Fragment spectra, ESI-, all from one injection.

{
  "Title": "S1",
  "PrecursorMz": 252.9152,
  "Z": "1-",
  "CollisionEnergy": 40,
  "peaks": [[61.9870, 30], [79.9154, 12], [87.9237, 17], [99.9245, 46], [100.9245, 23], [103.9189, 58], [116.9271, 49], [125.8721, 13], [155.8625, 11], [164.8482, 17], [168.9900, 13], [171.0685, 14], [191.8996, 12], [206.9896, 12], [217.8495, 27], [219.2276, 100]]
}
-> Reads as inorganic or metal-containing ion. Estimated probability 0.65. The spectrum may be mixed. Observed at 2.1 min.

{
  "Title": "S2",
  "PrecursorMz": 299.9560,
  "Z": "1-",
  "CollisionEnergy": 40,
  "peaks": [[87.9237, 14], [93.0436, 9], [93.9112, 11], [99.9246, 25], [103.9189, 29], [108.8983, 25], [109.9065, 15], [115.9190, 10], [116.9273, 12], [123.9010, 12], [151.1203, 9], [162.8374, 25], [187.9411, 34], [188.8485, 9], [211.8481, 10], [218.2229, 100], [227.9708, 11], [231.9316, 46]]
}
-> Reads as inorganic or metal-containing ion. Estimated probability 0.65. The spectrum may be mixed. Observed at 2.1 min.

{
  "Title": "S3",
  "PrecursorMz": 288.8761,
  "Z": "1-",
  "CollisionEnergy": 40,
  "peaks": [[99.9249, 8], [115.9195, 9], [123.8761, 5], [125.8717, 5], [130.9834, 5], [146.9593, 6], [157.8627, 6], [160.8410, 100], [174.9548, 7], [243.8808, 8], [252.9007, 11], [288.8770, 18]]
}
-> Reads as inorganic or metal-containing ion. Estimated probability 0.80. Observed at 2.1 min.

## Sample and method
Source: Edwardsiella tarda
Mass spectrometer: Agilent 6470A
Sample metadata: treatment: control (no arginine); time: 5 h; medium: M9 minimal medium; strain: ATCC 15947; material: Bacterial cells; sample source: Wild-type
Dataset: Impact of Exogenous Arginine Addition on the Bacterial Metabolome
